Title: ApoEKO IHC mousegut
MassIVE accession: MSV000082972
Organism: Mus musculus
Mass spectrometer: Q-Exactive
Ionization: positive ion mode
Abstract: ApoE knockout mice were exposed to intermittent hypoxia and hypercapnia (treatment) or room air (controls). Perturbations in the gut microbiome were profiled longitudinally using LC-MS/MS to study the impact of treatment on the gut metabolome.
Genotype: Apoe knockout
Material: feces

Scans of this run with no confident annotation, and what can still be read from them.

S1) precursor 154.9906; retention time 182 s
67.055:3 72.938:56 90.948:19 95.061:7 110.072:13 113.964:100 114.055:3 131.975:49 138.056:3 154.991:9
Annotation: Likely inorganic or metal-containing ion. Confidence 0.80.

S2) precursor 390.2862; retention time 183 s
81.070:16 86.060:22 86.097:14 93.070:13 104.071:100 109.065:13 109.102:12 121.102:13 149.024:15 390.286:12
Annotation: Ion formula probably C20H40NO6+. This spectrum alone may not be enough to confirm it. Confidence 0.56.
Assigned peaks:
- 390.286 = C20H40NO6+ precursor
- 149.024 = C8H5O3+
- 121.102 = C9H13+
- 109.102 = C8H13+
- 109.065 = C7H9O+
- 93.070 = C7H9+
- 81.070 = C6H9+

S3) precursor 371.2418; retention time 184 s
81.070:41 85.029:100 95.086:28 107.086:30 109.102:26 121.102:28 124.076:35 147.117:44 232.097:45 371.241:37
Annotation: Ion formula probably C16H31N6O4+. This spectrum alone may not be enough to confirm it. Confidence 0.69.
Assigned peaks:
- 371.241 = C16H31N6O4+ precursor
- 147.117 = C11H15+
- 124.076 = C7H10NO+
- 121.102 = C9H13+
- 109.102 = C8H13+
- 107.086 = C8H11+
- 95.086 = C7H11+
- 85.029 = C4H5O2+
- 81.070 = C6H9+

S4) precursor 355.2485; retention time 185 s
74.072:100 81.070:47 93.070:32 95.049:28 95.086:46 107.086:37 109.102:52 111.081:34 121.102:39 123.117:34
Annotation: Fragments with one fitting formula: 123.117 C9H15+, 121.102 C9H13+, 111.081 C7H11O+, 109.102 C8H13+, 107.086 C8H11+, 95.086 C7H11+, 95.049 C6H7O+, 93.070 C7H9+, 81.070 C6H9+, 74.072 C2H8N3+. Formula: undetermined. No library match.

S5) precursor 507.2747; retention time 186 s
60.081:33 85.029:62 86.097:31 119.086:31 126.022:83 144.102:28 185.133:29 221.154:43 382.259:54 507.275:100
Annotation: C23H43N2O8S+; most likely C23H42N2O8S as [M+H]+. No structure assigned. Confidence 0.77.
Ranked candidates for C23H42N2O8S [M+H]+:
- C[N+](C)(C)CC(CC(=O)[O-])OC(=O)CCCCCCCC=CCCCC(=O)NCCS(=O)(=O)O (in silico): 0.11
- other: 0.89
Assigned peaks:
- 507.275 = C23H43N2O8S+ precursor
- 382.259 = C21H36NO5+ (loss of C2H7NO3S)
- 221.154 = C14H21O2+
- 185.133 = C14H17+
- 144.102 = C7H14NO2+
- 126.022 = C2H8NO3S+
- 119.086 = C9H11+
- 86.097 = C5H12N+
- 85.029 = C4H5O2+
- 60.081 = C3H10N+

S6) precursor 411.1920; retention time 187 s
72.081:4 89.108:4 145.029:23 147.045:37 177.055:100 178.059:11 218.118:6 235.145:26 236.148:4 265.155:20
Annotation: [M+H]+ of C23H26N2O5, probably COc1cc(C=CC(=O)NCCCCNC(=O)C=Cc2ccc(O)cc2)ccc1O. Likely class: Cinnamic acids and derivatives. Confidence 0.72.
Ranked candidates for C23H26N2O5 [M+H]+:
- COc1cc(C=CC(=O)NCCCCNC(=O)C=Cc2ccc(O)cc2)ccc1O: 0.72
- Coumaroyl feruloylputrescine, COc1cc(C=CC(=O)N(CCCCN)C(=O)C=Cc2ccc(O)cc2)ccc1O: 0.04
- other: 0.24
Assigned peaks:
- 265.155 = C14H21N2O3+ (loss of C9H6O2)
- 235.145 = C13H19N2O2+ (loss of C10H8O3)
- 218.118 = C13H16NO2+ (loss of C10H11NO3)
- 177.055 = C10H9O3+ feruloyl acylium
- 147.045 = C9H7O2+ coumaroyl acylium
- 145.029 = C9H5O2+
- 72.081 = C4H10N+

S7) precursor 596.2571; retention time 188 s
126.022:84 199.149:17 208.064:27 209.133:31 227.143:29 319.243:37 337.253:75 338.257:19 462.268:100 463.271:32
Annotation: Ion formula C26H46NO10S2+; adduct and structure open. Likely class: Steroids and steroid derivatives. Confidence 0.97.
Assigned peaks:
- 337.253 = C24H33O+
- 319.243 = C24H31+
- 227.143 = C16H19O+
- 209.133 = C16H17+
- 208.064 = C7H14NO4S+
- 199.149 = C15H19+
- 126.022 = C2H8NO3S+

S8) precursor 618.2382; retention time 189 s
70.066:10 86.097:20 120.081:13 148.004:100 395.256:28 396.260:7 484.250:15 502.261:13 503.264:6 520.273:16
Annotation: [M+Na]+ of C26H45NO10S2; a weak lead is 3-Sulfocholyltaurine, CC(CCC(=O)NCCS(=O)(=O)O)C1CCC2C3C(O)CC4CC(OS(=O)(=O)O)CCC4(C)C3CC(O)C12C or something close to it. Likely class: Steroids and steroid derivatives. Confidence 0.51.
Ranked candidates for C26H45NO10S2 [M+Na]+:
- 3-Sulfocholyltaurine, CC(CCC(=O)NCCS(=O)(=O)O)C1CCC2C3C(O)CC4CC(OS(=O)(=O)O)CCC4(C)C3CC(O)C12C: 0.13
- CC(CCC(=O)NCCS(=O)(=O)O)C1CCC2C3C(OS(=O)(=O)O)CC4CC(O)CCC4(C)C3CC(O)C12C: 0.09
- CC(CCC(=O)NCCS(=O)(=O)O)C1CCC2C3C(OS(=O)(=O)O)C(O)C4CC(O)CCC4(C)C3CCC12C: 0.07
- other: 0.71
Assigned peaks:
- 520.273 = C26H43NNaO6S+ (loss of H2O4S)
- 148.004 = C2H7NNaO3S+
- 120.081 = C8H10N+
- 86.097 = C5H12N+
- 70.066 = C4H8N+

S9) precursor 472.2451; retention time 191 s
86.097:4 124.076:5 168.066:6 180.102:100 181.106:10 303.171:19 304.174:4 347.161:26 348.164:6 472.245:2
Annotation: Ion formula probably C25H34N3O6+. This spectrum alone may not be enough to confirm it. Confidence 0.58.
Ranked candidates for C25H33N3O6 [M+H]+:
- O=C(C=Cc1ccc(O)c(O)c1)NCCCCNCCCNC(=O)CCc1ccc(O)c(O)c1: 0.10
- NCCCCN(CCCNC(=O)CCc1ccc(O)c(O)c1)C(=O)C=Cc1ccc(O)c(O)c1 (in silico): 0.03
- other: 0.87
Assigned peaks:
- 472.245 = C25H34N3O6+ precursor
- 347.161 = C18H23N2O5+ (loss of C7H11NO)
- 303.171 = C17H23N2O3+ (loss of C8H11NO3)
- 180.102 = C10H14NO2+
- 168.066 = C8H10NO3+
- 124.076 = C7H10NO+

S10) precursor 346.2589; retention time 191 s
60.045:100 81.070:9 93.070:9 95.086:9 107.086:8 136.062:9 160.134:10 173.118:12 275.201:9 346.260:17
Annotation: Ion formula probably C18H36NO5+. Confidence 0.70.
Assigned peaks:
- 346.260 = C18H36NO5+ precursor
- 275.201 = C18H27O2+ (loss of H9NO3)
- 173.118 = C9H17O3+ (loss of C9H19NO2)
- 160.134 = C8H18NO2+ (loss of C10H18O3)
- 107.086 = C8H11+
- 95.086 = C7H11+
- 93.070 = C7H9+
- 81.070 = C6H9+
- 60.045 = C2H6NO+

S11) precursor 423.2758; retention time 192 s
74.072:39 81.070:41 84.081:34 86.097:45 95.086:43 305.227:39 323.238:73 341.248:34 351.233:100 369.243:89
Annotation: Fragments with one fitting formula: 95.086 C7H11+, 86.097 C5H12N+, 84.081 C5H10N+, 81.070 C6H9+, 74.072 C2H8N3+. Candidate ion formulas, none certain: C25H35N4O2+ (91% of fragment height). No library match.

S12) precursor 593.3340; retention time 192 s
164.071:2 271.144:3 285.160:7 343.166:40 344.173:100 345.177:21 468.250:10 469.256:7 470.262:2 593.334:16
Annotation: C33H45N4O6+; most likely C33H44N4O6 as [M+H]+. No structure assigned. Likely class: Tetrapyrroles and derivatives. Confidence 0.74.
Ranked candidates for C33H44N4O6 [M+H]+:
- CCC1=C(C)C(Cc2[nH]c(C=C3N=C(CC4NC(=O)C(C)C4CC)C(C)=C3CCC(=O)O)c(CCC(=O)O)c2C)NC1=O (in silico): 0.16
- other: 0.84
Assigned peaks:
- 593.334 = C33H45N4O6+ precursor
- 468.250 = C26H34N3O5+ (loss of C7H11NO)
- 344.173 = C19H24N2O4+•
- 343.166 = C19H23N2O4+
- 285.160 = C17H21N2O2+

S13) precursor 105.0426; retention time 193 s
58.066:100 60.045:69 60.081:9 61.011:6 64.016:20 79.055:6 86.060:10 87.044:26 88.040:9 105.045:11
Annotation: Ion formula C4H6N2Na+; adduct and structure open. Another ion of the same compound would help confirm this. Much of the strong signal is not assigned to this ion.

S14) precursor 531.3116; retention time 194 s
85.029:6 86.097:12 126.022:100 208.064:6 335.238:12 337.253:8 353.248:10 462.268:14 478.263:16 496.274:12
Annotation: Ion formula probably C26H47N2O7S+. Likely class: Steroids and steroid derivatives. Confidence 0.67.
Ranked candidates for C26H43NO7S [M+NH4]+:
- CC(CCC(=O)NCCS(=O)(=O)O)C1CCC2C3C(=O)C(O)C4CC(O)CCC4(C)C3CCC12C (in silico): 0.14
- other: 0.86
Assigned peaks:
- 496.274 = C26H42NO6S+ (loss of H2O + NH3)
- 478.263 = C26H40NO5S+ (loss of 2 H2O + NH3)
- 208.064 = C7H14NO4S+
- 126.022 = C2H8NO3S+
- 86.097 = C5H12N+
- 85.029 = C4H5O2+

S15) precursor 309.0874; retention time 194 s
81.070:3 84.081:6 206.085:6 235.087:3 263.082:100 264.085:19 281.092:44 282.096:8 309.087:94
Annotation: [M+H]+ of C17H12N2O4, probably Flazin, O=C(O)c1cc2c([nH]c3ccccc32)c(-c2ccc(CO)o2)n1. Likely class: Harmala alkaloids. Confidence 0.80.
Ranked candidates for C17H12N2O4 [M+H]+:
- Flazin, O=C(O)c1cc2c([nH]c3ccccc32)c(-c2ccc(CO)o2)n1: 0.80
- other: 0.20
Assigned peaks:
- 309.087 = C17H13N2O4+ precursor
- 281.092 = C16H13N2O3+ (loss of CO)
- 263.082 = C16H11N2O2+ (loss of CH2O2)

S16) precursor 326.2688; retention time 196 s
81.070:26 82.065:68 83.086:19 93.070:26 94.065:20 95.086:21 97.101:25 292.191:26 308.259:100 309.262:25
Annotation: Tentatively the lipid SPB 19:3;O3 (C19H35NO3, [M+H]+). Confidence 0.73.
Assigned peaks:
- 308.259 = C19H34NO2+ (loss of H2O)
- 97.101 = C7H13+
- 95.086 = C7H11+
- 94.065 = C6H8N+
- 93.070 = C7H9+
- 83.086 = C6H11+
- 82.065 = C5H8N+
- 81.070 = C6H9+

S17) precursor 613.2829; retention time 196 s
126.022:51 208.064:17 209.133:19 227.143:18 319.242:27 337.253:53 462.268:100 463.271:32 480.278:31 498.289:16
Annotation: Ion formula C26H49N2O10S2+; adduct and structure open. Likely class: Steroids and steroid derivatives. Confidence 0.99.
Assigned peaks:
- 227.143 = C16H19O+
- 208.064 = C7H14NO4S+
- 126.022 = C2H8NO3S+

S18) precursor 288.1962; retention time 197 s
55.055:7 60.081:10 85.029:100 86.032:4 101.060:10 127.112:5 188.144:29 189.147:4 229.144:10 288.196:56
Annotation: Ion formula probably C18H26NO2+. Confidence 0.70.
Assigned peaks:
- 288.196 = C18H26NO2+ precursor
- 188.144 = C13H18N+ (loss of C5H8O2)
- 127.112 = C8H15O+ (loss of C10H11NO)
- 101.060 = C5H9O2+ (loss of C13H17N)
- 85.029 = C4H5O2+
- 60.081 = C3H10N+
- 55.055 = C4H7+

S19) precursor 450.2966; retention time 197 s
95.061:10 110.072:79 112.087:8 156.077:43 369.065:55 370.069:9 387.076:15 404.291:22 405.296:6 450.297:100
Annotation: Ion formula probably C24H40N3O5+. Confidence 0.53.
Assigned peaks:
- 450.297 = C24H40N3O5+ precursor
- 404.291 = C23H38N3O3+ (loss of CH2O2)
- 156.077 = C6H10N3O2+
- 112.087 = C5H10N3+
- 110.072 = C5H8N3+
- 95.061 = C5H7N2+

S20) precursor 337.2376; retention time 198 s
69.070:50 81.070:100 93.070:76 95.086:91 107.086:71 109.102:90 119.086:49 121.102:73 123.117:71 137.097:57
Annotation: Fragments with one fitting formula: 137.097 C9H13O+, 123.117 C9H15+, 121.102 C9H13+, 119.086 C9H11+, 109.102 C8H13+, 107.086 C8H11+, 95.086 C7H11+, 93.070 C7H9+, 81.070 C6H9+, 69.070 C5H9+. Formula: undetermined. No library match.

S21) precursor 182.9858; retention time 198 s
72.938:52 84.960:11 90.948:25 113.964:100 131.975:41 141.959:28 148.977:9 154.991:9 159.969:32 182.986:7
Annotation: Likely inorganic or metal-containing ion. Confidence 0.80.

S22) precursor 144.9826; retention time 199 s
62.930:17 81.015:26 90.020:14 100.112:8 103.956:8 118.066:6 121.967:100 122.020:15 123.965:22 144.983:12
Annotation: Likely inorganic or metal-containing ion. This scan alone may not settle the call. Confidence 0.78.

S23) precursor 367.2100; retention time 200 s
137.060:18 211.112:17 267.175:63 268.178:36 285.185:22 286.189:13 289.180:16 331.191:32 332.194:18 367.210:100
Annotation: Ion formula probably C18H32NaO6+. This spectrum alone may not be enough to confirm it.

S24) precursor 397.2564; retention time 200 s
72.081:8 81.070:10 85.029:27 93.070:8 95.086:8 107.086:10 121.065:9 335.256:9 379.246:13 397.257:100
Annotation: Neutral losses: H2O to 379.246. Fragments with one fitting formula: 121.065 C8H9O+, 107.086 C8H11+, 95.086 C7H11+, 93.070 C7H9+, 85.029 C4H5O2+, 81.070 C6H9+, 72.081 C4H10N+. Formula: undetermined. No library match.

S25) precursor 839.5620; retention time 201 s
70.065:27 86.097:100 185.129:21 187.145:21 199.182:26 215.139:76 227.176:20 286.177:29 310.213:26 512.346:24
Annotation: Ion formula probably C41H75N8O10+. Confidence 0.52.
Assigned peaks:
- 310.213 = C16H28N3O3+
- 286.177 = C13H24N3O4+
- 227.176 = C12H23N2O2+
- 215.139 = C10H19N2O3+
- 199.182 = C11H23N2O+
- 187.145 = C9H19N2O2+
- 185.129 = C9H17N2O2+
- 86.097 = C5H12N+
- 70.065 = C4H8N+

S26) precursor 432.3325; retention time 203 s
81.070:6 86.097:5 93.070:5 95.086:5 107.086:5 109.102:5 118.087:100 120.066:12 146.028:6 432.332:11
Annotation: Ion formula probably C23H46NO6+. This spectrum alone may not be enough to confirm it. Confidence 0.55.
Assigned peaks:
- 432.332 = C23H46NO6+ precursor
- 109.102 = C8H13+
- 107.086 = C8H11+
- 95.086 = C7H11+
- 93.070 = C7H9+
- 81.070 = C6H9+

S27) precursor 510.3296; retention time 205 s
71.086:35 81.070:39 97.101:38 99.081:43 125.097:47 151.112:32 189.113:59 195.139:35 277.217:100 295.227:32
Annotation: C24H48NO10+; most likely C24H44O10 as [M+NH4]+. No structure assigned. Confidence 0.89.
Assigned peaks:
- 277.217 = C18H29O2+
- 195.139 = C12H19O2+
- 189.113 = C9H17O4+
- 151.112 = C10H15O+
- 125.097 = C8H13O+
- 99.081 = C6H11O+
- 97.101 = C7H13+
- 81.070 = C6H9+
- 71.086 = C5H11+

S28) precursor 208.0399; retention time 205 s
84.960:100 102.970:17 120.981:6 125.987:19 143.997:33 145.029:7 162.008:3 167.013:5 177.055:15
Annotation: Probably not a sample metabolite as such: calcium adduct ion, CaC7H10N3O2+. Confidence 0.80.

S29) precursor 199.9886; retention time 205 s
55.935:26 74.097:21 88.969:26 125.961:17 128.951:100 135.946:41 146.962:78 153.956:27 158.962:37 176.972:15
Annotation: Likely inorganic or metal-containing ion. Confidence 0.80.

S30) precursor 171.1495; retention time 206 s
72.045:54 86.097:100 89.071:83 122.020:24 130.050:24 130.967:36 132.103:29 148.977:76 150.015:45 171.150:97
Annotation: Ion formula probably C9H19N2O+. This scan alone may not settle the call.

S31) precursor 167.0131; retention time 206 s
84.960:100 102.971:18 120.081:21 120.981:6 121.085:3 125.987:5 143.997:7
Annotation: Probably not a sample metabolite as such: calcium adduct ion, CaC5H7N2O2+. Confidence 0.86.

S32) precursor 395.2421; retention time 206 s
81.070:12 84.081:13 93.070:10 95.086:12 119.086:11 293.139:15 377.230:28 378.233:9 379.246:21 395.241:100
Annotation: Fragments with one fitting formula: 119.086 C9H11+, 95.086 C7H11+, 93.070 C7H9+, 84.081 C5H10N+, 81.070 C6H9+. Formula: undetermined. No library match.

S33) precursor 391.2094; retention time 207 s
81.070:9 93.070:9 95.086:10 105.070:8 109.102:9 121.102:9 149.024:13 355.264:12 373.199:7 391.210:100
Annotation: Neutral losses: H2O to 373.199. Fragments with one fitting formula: 121.102 C9H13+, 109.102 C8H13+, 105.070 C8H9+, 95.086 C7H11+, 93.070 C7H9+, 81.070 C6H9+. Formula: undetermined. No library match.

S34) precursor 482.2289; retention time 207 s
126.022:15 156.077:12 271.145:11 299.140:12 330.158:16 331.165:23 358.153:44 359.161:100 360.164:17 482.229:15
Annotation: Fragments with one fitting formula: 156.077 C6H10N3O2+. Candidate ion formulas, none certain: C26H32N3O6+ (89% of fragment height). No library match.
